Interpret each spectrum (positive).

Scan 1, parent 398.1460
strong (>30%): 134.045
medium (5-30%): 80.023 [C3H2N3+] 107.032 108.041 109.048 [C3H9O4+] 135.050 149.999 [C7H4NOS+] 165.021 [C5H9O4S+] 167.023 182.048 194.051
weak (<5%): 55.016 146.042
ID: Likely formula C16H23N5O5S ([M+H]+, ion C16H24N5O5S+). Likely class: Purine nucleosides. Confidence 0.81. RT = 1.2 min.
Candidates for C16H23N5O5S [M+H]+, with the chance of each: 2-Methylthioribosyl-trans-zeatin, CSc1nc(NCC=C(C)CO)c2ncn(C3OC(CO)C(O)C3O)c2n1 0.14; C=C(C)CC(O)Nc1nc(SC)nc2c1ncn2C1OC(CO)C(O)C1O 0.04; not listed 0.82

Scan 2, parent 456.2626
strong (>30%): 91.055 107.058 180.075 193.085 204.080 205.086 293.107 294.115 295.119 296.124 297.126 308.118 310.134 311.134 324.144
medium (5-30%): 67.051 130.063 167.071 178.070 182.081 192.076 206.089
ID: Small ions: 91.055 C7H7+. RT = 1.6 min

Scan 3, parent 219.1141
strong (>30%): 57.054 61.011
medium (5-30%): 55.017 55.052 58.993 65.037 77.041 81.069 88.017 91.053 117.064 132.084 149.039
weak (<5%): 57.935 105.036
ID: Small ions: 117.064 C4H9N2O2+, 55.017 C3H3O+. RT = 1.3 min

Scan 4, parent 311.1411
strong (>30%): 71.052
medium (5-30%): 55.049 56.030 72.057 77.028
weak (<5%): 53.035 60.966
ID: Ion formula probably C18H19N2O3+. A better scan would help confirm this. Much of the strong signal is not assigned to this ion. RT = 1.3 min

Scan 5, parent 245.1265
strong (>30%): 70.065 [C4H8N+ loss of C10H9NO2]
medium (5-30%): 65.037 71.065 77.039 [C6H5+ loss of C8H12N2O2] 91.053 [C7H7+ loss of C7H10N2O2] 103.053 [C8H7+ loss of C6H10N2O2]
weak (<5%): 68.048 [C4H6N+ loss of C10H11NO2] 84.994 115.054 [C9H7+ loss of C5H10N2O2]
ID: Tentatively cyclo(L-Phe-D-Pro), O=C1NC(Cc2ccccc2)C(=O)N2CCCC12 or a related isomer (C14H16N2O2, [M+H]+). Confidence 0.70. RT = 1.3 min.
Candidates for C14H16N2O2 [M+H]+, with the chance of each: cyclo(L-Phe-D-Pro), O=C1NC(Cc2ccccc2)C(=O)N2CCCC12 0.70; not listed 0.30

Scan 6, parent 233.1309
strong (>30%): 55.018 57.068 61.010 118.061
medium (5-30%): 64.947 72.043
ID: Formula candidates: C10H21N2O2S+, score 0.74. If right, neutral C10H20N2O2S, [M+H]+. Assuming C10H21N2O2S+: assigned ions: 72.043 C3H6NO+, 61.010 C2H5S+, 57.068 C4H9+, 55.018 C3H3O+. RT = 1.5 min

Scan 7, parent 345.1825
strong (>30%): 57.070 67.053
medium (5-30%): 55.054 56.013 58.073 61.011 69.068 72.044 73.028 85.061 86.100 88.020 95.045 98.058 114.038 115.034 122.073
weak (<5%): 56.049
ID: Small ions: 73.028 C3H5O2+, 72.044 C3H6NO+, 57.070 C4H9+, 56.013 C2H2NO+, 55.054 C4H7+. Formula candidates: C16H29N2O4S+, score 0.14. RT = 1.5 min

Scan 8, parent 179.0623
strong (>30%): 51.022 [C4H3+ loss of C5H8N2S] 65.038 [C5H5+ loss of C4H6N2S] 68.979 [C3HS+ loss of C6H10N2] 69.986 108.001
medium (5-30%): 52.016 53.015 [C2HN2+ loss of C7H10S] 57.986 63.022 [C5H3+ loss of C4H8N2S] 64.030 77.038 [C6H5+ loss of C3H6N2S] 79.038 81.986 82.988 90.033 [C6H4N+ loss of C3H7NS] 91.045 94.993 [C5H3S+ loss of C4H8N2] 96.002 105.048 109.005 135.002 136.021 [C7H6NS+ loss of C2H5N]
ID: [M+H]+ of C9H10N2S; best candidate, uncertain: N,N-dimethyl-1,3-benzothiazol-2-amine, CN(C)c1nc2ccccc2s1. Confidence 0.60. RT = 1.2 min.
Candidates for C9H10N2S [M+H]+, with the chance of each: N,N-dimethyl-1,3-benzothiazol-2-amine, CN(C)c1nc2ccccc2s1 0.60; not listed 0.40

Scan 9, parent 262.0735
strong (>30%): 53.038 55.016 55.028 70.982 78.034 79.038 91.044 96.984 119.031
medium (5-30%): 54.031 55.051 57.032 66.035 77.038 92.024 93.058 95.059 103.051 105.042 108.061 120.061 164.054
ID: Small ions: 79.038 C2H7O3+, 78.034 C5H4N+, 55.028 C2H3N2+. RT = 1.6 min

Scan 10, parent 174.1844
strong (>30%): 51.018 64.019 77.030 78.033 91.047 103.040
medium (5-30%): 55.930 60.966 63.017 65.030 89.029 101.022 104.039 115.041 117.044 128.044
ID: Ion formula probably C10H24NO+. Much of the strong signal is not assigned to this ion. RT = 1.4 min

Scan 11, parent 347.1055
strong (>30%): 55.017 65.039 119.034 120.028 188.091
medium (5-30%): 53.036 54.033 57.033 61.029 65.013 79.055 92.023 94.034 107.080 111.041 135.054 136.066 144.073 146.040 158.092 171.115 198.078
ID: Small ions: 107.080 C3H11N2O2+, 79.055 C6H7+, 65.039 C5H5+, 61.029 C2H5O2+, 57.033 C3H5O+, 55.017 C3H3O+, 54.033 C3H4N+. RT = 1.2 min

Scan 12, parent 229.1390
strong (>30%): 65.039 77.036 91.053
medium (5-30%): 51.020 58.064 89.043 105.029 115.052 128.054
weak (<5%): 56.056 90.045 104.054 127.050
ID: Small ions: 65.039 C5H5+. RT = 1.4 min

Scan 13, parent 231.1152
strong (>30%): 55.054 [C4H7+ loss of C12H9Na]
medium (5-30%): 117.056
ID: Likely formula C8H8 ([2M+Na]+, ion C16H16Na+). This ion alone may not settle the call. Confidence 0.74. RT = 1.4 min

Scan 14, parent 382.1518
strong (>30%): 134.045
medium (5-30%): 55.017 [C3H3O+] 69.068 71.011 91.052 92.024 [C4H2N3+] 107.035 108.045 [C6H6NO+] 109.047 135.043 [C8H7O2+] 146.055 [C4H8N3O3+] 149.997 165.021 167.021 182.044
weak (<5%): 57.033 [C3H5O+] 119.035 [C5H3N4+] 140.026 146.042 181.049 222.122 [C11H16N3O2+ loss of C5H8N2O2S]
ID: [M+H]+ of C16H23N5O4S; best candidate, uncertain: CSc1nc(NCC=C(C)C)c2ncn(C3OC(CO)C(O)C3O)c2n1. Likely class: Purine nucleosides. Confidence 0.61. RT = 1.6 min.
Candidates for C16H23N5O4S [M+H]+, with the chance of each: CSc1nc(NCC=C(C)C)c2ncn(C3OC(CO)C(O)C3O)c2n1 0.61; not listed 0.39

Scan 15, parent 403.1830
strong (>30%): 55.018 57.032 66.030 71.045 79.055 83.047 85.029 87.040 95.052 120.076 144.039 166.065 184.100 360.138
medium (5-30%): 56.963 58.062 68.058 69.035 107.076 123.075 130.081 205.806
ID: Small ions: 85.029 C4H5O2+, 79.055 C6H7+, 57.032 C3H5O+, 55.018 C3H3O+. RT = 1.6 min

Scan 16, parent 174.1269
strong (>30%): 51.022 [C4H3+ loss of C8H13N] 65.038 [C5H5+ loss of C7H11N] 77.038 [C6H5+ loss of C6H11N] 89.038 [C7H5+ loss of C5H11N] 91.053 [C7H7+ loss of C5H9N]
medium (5-30%): 50.012 58.959 62.014 63.021 [C5H3+ loss of C7H13N] 78.044 90.042 101.034 102.044 103.061 104.047 115.052 [C9H7+ loss of C3H9N] 116.056 117.057 118.054 127.051 130.061 143.075
ID: [M+H]+ of C12H15N; best candidate, uncertain: 2,2,4-Trimethyl-1,2-dihydroquinoline, CC1=CC(C)(C)Nc2ccccc21. Confidence 0.55. RT = 1.3 min.
Candidates for C12H15N [M+H]+, with the chance of each: 2,2,4-Trimethyl-1,2-dihydroquinoline, CC1=CC(C)(C)Nc2ccccc21 0.55; not listed 0.45

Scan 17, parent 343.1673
strong (>30%): 55.054 [C4H7+] 83.049 [C5H7O+]
medium (5-30%): 57.069 [C4H9+] 61.008 67.054 [C5H7+] 70.062 72.043 [C3H6NO+] 86.095 [C5H12N+] 88.019
weak (<5%): 56.012 [C2H2NO+] 79.054 [C6H7+] 85.061
ID: Ion formula probably C16H27N2O4S+. Confidence 0.54. RT = 1.4 min

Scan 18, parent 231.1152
strong (>30%): 55.054 [C4H7+ loss of C12H9Na]
medium (5-30%): 53.038 [C4H5+ loss of C12H11Na] 54.032 55.017 56.056 61.008 63.025 74.012 80.048 91.051 99.002 105.054 117.056 140.046 151.049
weak (<5%): 108.049 179.057 190.068 203.077
ID: Likely formula C8H8 ([2M+Na]+, ion C16H16Na+). This ion alone may not settle the call. Confidence 0.76. RT = 1.4 min

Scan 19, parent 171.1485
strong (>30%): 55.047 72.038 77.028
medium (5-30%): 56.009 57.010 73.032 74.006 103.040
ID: Composition C9H19N2O+; not identified further. A better scan would help confirm this. Much of the strong signal is not assigned to this ion. RT = 1.5 min

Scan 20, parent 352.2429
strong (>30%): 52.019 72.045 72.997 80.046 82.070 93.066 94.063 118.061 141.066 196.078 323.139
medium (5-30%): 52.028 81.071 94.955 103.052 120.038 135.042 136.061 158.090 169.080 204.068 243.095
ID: Small ions: 81.071 C6H9+, 72.045 C3H6NO+, 52.019 C3H2N+. RT = 1.6 min

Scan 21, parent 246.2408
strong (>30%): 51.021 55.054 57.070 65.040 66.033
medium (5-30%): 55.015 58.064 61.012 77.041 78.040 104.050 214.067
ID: Ion formula probably C14H32NO2+. A better scan would help confirm this. RT = 1.6 min

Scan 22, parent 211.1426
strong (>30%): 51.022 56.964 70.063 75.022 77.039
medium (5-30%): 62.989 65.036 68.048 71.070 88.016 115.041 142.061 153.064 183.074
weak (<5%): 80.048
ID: Composition C11H19N2O2+; not identified further. A better scan would help confirm this. Much of the strong signal is not assigned to this ion. RT = 1.2 min

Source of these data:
Organism or sample type: Antarctic bacteria
Acquired on: Agilent QTOF
This injection: medium: ISP4
Project: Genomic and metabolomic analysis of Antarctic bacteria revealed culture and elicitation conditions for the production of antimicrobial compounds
